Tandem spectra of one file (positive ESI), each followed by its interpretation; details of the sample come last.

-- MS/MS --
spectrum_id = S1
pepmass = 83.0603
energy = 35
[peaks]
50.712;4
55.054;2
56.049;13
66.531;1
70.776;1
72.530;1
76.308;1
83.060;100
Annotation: Composition C4H7N2+; not identified further. May be an in-source fragment. RT 241 s.
Peaks: m/z 56.049 C3H6N+ (HCN lost); m/z 83.060 precursor

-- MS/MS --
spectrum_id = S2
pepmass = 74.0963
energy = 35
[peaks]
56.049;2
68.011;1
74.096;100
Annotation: Composition C4H12N+; not identified further. A better scan would help confirm this. RT 242 s.

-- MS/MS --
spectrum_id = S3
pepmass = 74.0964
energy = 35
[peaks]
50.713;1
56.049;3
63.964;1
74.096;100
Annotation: Composition C4H12N+; not identified further. A better scan would help confirm this. RT 246 s.

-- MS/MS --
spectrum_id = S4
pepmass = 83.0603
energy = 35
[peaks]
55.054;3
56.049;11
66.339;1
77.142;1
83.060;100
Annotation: Composition C4H7N2+; not identified further. May be an in-source fragment. RT 247 s.
Peaks: m/z 56.049 C3H6N+ (HCN lost); m/z 83.060 precursor

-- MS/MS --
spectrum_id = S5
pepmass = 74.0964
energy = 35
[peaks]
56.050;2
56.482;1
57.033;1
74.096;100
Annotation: Composition C4H12N+; not identified further. RT 252 s.

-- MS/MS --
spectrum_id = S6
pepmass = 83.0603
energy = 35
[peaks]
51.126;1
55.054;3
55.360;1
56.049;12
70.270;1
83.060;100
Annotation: Composition C4H7N2+; not identified further. May be an in-source fragment. RT 252 s.
Peaks: m/z 56.049 C3H6N+ (HCN lost); m/z 83.060 precursor

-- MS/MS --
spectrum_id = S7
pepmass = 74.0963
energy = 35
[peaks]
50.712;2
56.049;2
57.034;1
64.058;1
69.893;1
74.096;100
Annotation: Tentative composition C4H12N+. RT 256 s.

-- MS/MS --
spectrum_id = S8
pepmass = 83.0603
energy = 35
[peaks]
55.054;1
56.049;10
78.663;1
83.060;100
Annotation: Composition C4H7N2+; not identified further. May be an in-source fragment. RT 261 s.
Peaks: m/z 56.049 C3H6N+ (HCN lost); m/z 83.060 precursor

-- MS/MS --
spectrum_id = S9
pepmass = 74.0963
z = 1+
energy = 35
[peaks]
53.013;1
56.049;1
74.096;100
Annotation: Tentative composition C4H12N+. A better scan would help confirm this. RT 266 s.

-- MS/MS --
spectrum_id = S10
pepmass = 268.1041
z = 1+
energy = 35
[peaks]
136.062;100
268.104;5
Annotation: Composition C10H14N5O4+; not identified further. A better scan would help confirm this. RT 270 s.
Peaks: m/z 136.062 C5H6N5+ (C5H8O4 lost); m/z 268.104 precursor
Ranked candidates for C10H13N5O4 [M+H]+: 2-(hydroxymethyl)-5-(2-imino-1H-purin-9-yl)oxolane-3,4-diol, N=c1nc2c(c[nH]1)ncn2C1OC(CO)C(O)C1O (11%); Adenosine, Nc1ncnc2c1ncn2C1OC(CO)C(O)C1O (7%); 2-(6-aminopurin-9-yl)-5-methoxyoxolane-3,4-diol, COC1OC(n2cnc3c(N)ncnc32)C(O)C1O (6%); none of these (76%)

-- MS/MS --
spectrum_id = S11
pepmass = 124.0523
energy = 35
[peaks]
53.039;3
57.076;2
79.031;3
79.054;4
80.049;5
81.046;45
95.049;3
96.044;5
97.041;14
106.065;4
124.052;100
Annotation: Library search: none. No formula scored well. Neutral losses: HCN to 97.041, HNCO to 81.046. Fragments with one fitting formula: 96.044 C5H6NO+, 95.049 C6H7O+, 80.049 C5H6N+, 79.054 C6H7+, 53.039 C4H5+. RT 275 s.

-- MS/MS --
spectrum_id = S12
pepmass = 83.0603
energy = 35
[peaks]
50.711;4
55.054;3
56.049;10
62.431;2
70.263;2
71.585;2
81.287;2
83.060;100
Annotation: C4H7N2+; most likely C4H6N2 as [M+H]+. No structure assigned. RT 286 s.

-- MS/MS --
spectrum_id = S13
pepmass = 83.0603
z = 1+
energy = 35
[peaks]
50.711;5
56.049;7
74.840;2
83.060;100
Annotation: Composition C4H7N2+; not identified further. A better scan would help confirm this. RT 291 s.

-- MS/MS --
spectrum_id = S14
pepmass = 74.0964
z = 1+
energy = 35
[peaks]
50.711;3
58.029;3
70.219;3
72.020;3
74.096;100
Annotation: Tentative composition C4H12N+. A better scan would help confirm this. RT 295 s.

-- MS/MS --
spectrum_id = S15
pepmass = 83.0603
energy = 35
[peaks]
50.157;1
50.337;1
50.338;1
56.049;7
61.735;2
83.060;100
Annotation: C4H7N2+; most likely C4H6N2 as [M+H]+. No structure assigned. A better scan would help confirm this. RT 300 s.
Peaks: m/z 56.049 C3H6N+ (HCN lost); m/z 83.060 precursor
Ranked candidates for C4H6N2 [M+H]+: Fomepizole, Cc1cn[nH]c1 (47%); 4-methylimidazole, Cc1cnc[nH]1 (5%); N-methylpyrazole, Cn1cccn1 (3%); none of these (45%)

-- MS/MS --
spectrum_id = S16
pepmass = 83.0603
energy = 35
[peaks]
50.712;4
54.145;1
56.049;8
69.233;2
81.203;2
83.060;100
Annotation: C4H7N2+; most likely C4H6N2 as [M+H]+. No structure assigned. A better scan would help confirm this. RT 305 s.
Peaks: m/z 56.049 C3H6N+ (HCN lost); m/z 83.060 precursor
Ranked candidates for C4H6N2 [M+H]+: Fomepizole, Cc1cn[nH]c1 (19%); 1-Methylimidazole, Cn1ccnc1 (5%); none of these (76%)

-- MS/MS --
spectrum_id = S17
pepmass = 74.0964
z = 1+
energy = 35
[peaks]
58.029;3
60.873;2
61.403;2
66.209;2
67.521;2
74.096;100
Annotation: Tentative composition C4H12N+. A better scan would help confirm this. RT 309 s.

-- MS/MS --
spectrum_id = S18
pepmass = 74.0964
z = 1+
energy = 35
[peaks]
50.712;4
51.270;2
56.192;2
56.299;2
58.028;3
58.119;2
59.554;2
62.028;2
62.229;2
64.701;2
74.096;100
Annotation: Tentative composition C4H12N+. A better scan would help confirm this. RT 314 s.

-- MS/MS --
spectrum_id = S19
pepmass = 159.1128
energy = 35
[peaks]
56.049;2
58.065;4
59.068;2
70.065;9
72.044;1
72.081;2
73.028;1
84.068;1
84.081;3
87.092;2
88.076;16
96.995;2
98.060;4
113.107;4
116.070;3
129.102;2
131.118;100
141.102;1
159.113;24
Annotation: [M+H]+ of C7H14N2O2, probably 4-(2-hydroxyethyl)piperazine-1-carbaldehyde, O=CN1CCN(CCO)CC1. RT 322 s.
Peaks: m/z 70.065 C4H8N+ (C3H7NO2 lost); m/z 88.076 C4H10NO+ (C3H5NO lost); m/z 113.107 C6H13N2+ (CH2O2 lost); m/z 131.118 C6H15N2O+ (CO lost); m/z 159.113 precursor
Ranked candidates for C7H14N2O2 [M+H]+: 4-(2-hydroxyethyl)piperazine-1-carbaldehyde, O=CN1CCN(CCO)CC1 (74%); 1-(2-hydroxyethyl)-3-methylpiperazin-2-one, CC1NCCN(CCO)C1=O (3%); none of these (23%)

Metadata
Source: Homo sapiens
MS platform: Thermo Orbitrap Fusion Lumos Tribrid
Sample: material: pre-infusion CD19 CAR-T cells; method: HILIC positive mode; clinical group: leukemia; sample source: CAR-T cells; outcome: Long term responders
Study: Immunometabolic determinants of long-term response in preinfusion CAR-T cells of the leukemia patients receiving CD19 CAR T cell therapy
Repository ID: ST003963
